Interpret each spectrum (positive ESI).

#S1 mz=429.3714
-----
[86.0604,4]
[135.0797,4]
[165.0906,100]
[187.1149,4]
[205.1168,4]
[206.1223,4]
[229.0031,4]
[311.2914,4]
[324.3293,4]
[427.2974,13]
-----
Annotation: Composition C29H49O2+; not identified further. A better scan would help confirm this. (p = 0.93). Observed at 8.1 min.
Assigned peaks: 135.0797: C9H11O+ | 165.0906: C10H13O2+

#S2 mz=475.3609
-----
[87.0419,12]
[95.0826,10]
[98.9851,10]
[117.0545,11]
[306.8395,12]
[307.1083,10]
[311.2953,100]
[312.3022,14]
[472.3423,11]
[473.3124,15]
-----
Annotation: Best ion formula, uncertain: C26H51O7+. A better scan would help confirm this. Observed at 8.1 min.

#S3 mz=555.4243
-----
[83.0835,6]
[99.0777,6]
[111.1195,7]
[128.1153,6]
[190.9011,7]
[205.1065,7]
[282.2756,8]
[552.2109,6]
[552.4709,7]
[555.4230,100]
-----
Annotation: Best ion formula, uncertain: C30H60NaO7+. A better scan would help confirm this. Observed at 8.7 min.

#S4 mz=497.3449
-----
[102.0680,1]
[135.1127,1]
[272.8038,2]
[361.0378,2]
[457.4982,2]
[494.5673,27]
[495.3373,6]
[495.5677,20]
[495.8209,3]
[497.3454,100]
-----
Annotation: Best ion formula, uncertain: C28H49O7+. A better scan would help confirm this. Observed at 8.0 min.

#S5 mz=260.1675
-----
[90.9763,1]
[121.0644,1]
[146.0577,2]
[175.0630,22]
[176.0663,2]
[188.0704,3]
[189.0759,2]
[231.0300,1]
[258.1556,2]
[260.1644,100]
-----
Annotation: Probably not a sample metabolite as such: calcium adduct ion, CaC15H26N+. A better scan would help confirm this. (p = 0.71). Observed at 8.9 min.

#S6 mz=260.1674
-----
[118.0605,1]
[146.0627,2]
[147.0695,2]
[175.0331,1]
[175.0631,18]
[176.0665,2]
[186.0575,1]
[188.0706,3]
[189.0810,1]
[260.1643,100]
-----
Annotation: Probably not a sample metabolite as such: calcium adduct ion, CaC15H26N+. A better scan would help confirm this. (p = 0.71). Observed at 8.7 min.

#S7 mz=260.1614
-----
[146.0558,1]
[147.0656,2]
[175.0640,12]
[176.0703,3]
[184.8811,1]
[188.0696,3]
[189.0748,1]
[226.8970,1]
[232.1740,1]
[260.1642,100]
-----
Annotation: No annotation. Observed at 8.2 min.

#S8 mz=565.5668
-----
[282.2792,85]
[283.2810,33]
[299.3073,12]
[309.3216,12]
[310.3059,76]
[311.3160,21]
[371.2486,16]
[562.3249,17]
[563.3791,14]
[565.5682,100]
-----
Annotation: Best ion formula, uncertain: C36H73N2O2+. Observed at 8.8 min.

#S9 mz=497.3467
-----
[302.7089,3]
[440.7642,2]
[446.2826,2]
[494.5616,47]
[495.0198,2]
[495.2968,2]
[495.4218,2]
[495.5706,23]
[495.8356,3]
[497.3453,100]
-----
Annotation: Best ion formula, uncertain: C28H49O7+. A better scan would help confirm this. Observed at 8.0 min.

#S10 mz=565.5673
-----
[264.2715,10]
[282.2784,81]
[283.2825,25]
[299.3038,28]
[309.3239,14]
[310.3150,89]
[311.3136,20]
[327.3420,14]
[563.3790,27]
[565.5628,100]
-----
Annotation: Best ion formula, uncertain: C36H73N2O2+. Observed at 8.8 min.

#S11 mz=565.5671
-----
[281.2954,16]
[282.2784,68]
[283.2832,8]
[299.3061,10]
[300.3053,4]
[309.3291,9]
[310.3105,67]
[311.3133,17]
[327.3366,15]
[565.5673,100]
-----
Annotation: [M+H]+ of C36H72N2O2; probably N-[2-(hexadecanoylamino)ethyl]octadecanamide, CCCCCCCCCCCCCCCCCC(=O)NCCNC(=O)CCCCCCCCCCCCCCC or a near isomer. (p = 0.72). Observed at 8.9 min.
Assigned peaks: 281.2954: C18H37N2+ | 282.2784: C18H36NO+ | 299.3061: C18H39N2O+ | 310.3105: C20H40NO+ | 327.3366: C20H43N2O+ | 565.5673: C36H73N2O2+ precursor
Ranked candidates for C36H72N2O2 [M+H]+: N-[2-(hexadecanoylamino)ethyl]octadecanamide, CCCCCCCCCCCCCCCCCC(=O)NCCNC(=O)CCCCCCCCCCCCCCC: 0.72 | something else: 0.28

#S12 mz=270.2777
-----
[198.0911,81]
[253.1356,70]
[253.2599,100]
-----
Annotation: Composition C17H36NO+; not identified further. A better scan would help confirm this. Observed at 8.1 min.

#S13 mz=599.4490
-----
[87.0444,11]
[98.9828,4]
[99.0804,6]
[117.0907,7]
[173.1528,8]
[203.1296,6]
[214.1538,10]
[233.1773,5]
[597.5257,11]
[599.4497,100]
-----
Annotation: Best ion formula, uncertain: C32H64NaO8+. This ion alone may not settle the call. Observed at 8.7 min.

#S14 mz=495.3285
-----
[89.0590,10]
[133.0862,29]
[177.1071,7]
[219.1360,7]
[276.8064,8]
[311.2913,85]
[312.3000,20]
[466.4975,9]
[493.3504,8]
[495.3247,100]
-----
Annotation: Low-mass fragments fit 89.0590 C4H9O2+. Observed at 7.9 min.

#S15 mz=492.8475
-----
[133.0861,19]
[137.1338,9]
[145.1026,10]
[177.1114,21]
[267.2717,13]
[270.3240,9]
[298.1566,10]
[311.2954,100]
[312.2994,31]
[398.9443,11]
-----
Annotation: No annotation. Observed at 7.9 min.

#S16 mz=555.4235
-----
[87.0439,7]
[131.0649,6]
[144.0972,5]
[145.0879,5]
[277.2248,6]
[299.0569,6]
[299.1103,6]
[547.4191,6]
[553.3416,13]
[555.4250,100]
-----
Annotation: Low-mass fragments fit 87.0439 C4H7O2+. Observed at 8.7 min.

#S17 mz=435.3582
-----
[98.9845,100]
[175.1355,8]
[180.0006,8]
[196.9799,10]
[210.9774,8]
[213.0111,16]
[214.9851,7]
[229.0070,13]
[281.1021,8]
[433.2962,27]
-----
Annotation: [M+H]+ of C24H51O4P; best candidate, uncertain: Tris(2-ethylhexyl)phosphate, CCCCC(CC)COP(=O)(OCC(CC)CCCC)OCC(CC)CCCC. (p = 0.58). Observed at 8.6 min.
Assigned peaks: 98.9845: H4O4P+
Ranked candidates for C24H51O4P [M+H]+: Tris(2-ethylhexyl)phosphate, CCCCC(CC)COP(=O)(OCC(CC)CCCC)OCC(CC)CCCC: 0.58 | something else: 0.42

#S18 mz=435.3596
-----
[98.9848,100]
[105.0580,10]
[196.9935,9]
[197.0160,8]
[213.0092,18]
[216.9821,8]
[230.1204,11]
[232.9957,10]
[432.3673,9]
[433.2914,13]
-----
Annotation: [M+H]+ of C24H51O4P; a weak lead is Tris(2-ethylhexyl)phosphate, CCCCC(CC)COP(=O)(OCC(CC)CCCC)OCC(CC)CCCC or something close to it. (p = 0.60). Observed at 8.4 min.
Assigned peaks: 98.9848: H4O4P+
Ranked candidates for C24H51O4P [M+H]+: Tris(2-ethylhexyl)phosphate, CCCCC(CC)COP(=O)(OCC(CC)CCCC)OCC(CC)CCCC: 0.39 | didodecyl hydrogen phosphate, CCCCCCCCCCCCOP(=O)(O)OCCCCCCCCCCCC: 0.06 | trioctyl phosphate, CCCCCCCCOP(=O)(OCCCCCCCC)OCCCCCCCC: 0.05 | something else: 0.50

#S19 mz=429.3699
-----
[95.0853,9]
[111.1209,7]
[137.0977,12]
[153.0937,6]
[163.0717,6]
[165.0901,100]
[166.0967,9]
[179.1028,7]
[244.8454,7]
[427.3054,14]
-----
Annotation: Low-mass fragments fit 166.0967 C8H12N3O+, 95.0853 C7H11+. Ranked ion formulas (unconfirmed): C24H49N2O4+ (34% of fragment height). Observed at 8.1 min.

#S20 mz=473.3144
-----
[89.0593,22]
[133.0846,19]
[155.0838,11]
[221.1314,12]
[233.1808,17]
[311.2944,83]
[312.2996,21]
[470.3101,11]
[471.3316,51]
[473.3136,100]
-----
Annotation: Low-mass fragments fit 89.0593 C4H9O2+. Observed at 8.0 min.

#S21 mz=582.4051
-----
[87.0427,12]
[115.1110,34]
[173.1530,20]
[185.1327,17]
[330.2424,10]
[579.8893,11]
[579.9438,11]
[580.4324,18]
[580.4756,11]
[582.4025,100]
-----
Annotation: Low-mass fragments fit 173.1530 C10H21O2+. Observed at 8.5 min.

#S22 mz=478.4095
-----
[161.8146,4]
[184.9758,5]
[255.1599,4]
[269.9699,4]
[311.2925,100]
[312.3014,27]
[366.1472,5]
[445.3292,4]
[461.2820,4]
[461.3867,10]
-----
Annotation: Composition C26H56NO6+; not identified further. Some main peaks are unassigned, so the spectrum may be mixed. Observed at 8.2 min.

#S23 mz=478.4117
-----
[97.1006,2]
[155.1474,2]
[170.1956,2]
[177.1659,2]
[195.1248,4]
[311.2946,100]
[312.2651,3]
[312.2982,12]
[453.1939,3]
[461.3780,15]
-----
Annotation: Composition C26H56NO6+; not identified further. Some main peaks are unassigned, so the spectrum may be mixed. Observed at 8.2 min.

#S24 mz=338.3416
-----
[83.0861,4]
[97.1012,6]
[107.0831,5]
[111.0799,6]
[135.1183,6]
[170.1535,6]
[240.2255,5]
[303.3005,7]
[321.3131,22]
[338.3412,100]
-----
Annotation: Probably FA 22:1 amide, C22H43NO, as [M+H]+. (p = 0.89). Observed at 8.4 min.
Assigned peaks: 83.0861: C6H11+ | 97.1012: C7H13+ | 111.0799: C7H11O+ | 170.1535: C10H20NO+ loss of C12H24 | 321.3131: C22H41O+ loss of NH3 | 338.3412: C22H44NO+ precursor

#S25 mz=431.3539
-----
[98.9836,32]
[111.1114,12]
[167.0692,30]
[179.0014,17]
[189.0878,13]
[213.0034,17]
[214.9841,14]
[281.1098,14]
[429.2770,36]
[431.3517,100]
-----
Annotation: No confident match or formula. Observed at 8.7 min.

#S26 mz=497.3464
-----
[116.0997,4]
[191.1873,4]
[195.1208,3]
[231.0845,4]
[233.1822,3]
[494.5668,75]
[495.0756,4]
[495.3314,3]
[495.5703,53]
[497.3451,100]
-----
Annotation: Best ion formula, uncertain: C28H49O7+. A better scan would help confirm this. Some main peaks are unassigned, so the spectrum may be mixed. Observed at 8.1 min.

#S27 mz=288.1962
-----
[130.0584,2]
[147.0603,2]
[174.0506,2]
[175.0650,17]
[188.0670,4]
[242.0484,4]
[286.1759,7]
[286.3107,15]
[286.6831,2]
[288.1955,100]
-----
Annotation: Best ion formula, uncertain: C18H26NO2+. Observed at 8.3 min.

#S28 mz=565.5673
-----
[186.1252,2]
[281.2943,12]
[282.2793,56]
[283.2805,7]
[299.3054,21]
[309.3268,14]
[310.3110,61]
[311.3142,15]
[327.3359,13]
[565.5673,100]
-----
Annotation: Composition C36H73N2O2+; not identified further. Likely class: Fatty Acyls. (p = 1.00). Observed at 8.9 min.
Assigned peaks: 281.2943: C18H37N2+ | 282.2793: C18H36NO+ | 299.3054: C18H39N2O+ | 309.3268: C20H41N2+ | 327.3359: C20H43N2O+ | 565.5673: C36H73N2O2+ precursor

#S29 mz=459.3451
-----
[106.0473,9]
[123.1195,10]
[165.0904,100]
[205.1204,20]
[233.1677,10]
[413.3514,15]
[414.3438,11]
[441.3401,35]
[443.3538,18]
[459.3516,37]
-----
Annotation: Composition C29H47O4+; not identified further. A better scan would help confirm this. Observed at 7.8 min.

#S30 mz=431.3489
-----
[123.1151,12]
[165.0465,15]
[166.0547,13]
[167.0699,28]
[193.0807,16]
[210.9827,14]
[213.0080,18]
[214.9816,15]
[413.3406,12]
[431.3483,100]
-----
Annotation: Unknown. Observed at 8.8 min.

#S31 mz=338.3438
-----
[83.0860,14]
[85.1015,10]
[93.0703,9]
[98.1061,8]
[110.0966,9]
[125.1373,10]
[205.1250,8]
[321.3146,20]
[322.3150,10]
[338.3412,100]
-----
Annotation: Low-mass fragments fit 110.0966 C7H12N+, 93.0703 C7H9+, 85.1015 C6H13+. Observed at 8.3 min.

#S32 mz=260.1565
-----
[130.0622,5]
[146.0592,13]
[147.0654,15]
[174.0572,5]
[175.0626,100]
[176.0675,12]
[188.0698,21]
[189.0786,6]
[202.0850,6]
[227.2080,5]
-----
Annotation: Probably not a sample metabolite as such: calcium adduct ion, CaC14H24N2+. (p = 0.55). Observed at 8.9 min.

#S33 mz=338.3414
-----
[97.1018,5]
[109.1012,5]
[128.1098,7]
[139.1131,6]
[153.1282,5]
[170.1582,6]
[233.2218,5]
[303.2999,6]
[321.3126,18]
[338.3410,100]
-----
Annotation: Composition C22H44NO+; not identified further. Observed at 8.3 min.

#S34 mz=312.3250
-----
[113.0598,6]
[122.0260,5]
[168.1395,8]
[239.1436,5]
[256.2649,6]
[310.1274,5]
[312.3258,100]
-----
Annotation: Best ion formula, uncertain: C20H42NO+. A better scan would help confirm this. Observed at 8.0 min.

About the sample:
Sample origin: Homo sapiens
Mass spectrometer: maXis impact HD
Study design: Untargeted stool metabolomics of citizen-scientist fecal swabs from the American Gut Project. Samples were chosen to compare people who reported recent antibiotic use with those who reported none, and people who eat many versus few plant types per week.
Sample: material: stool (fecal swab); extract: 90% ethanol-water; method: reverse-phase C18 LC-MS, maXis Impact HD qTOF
Title: American Gut Phase 1 - Metabolomics
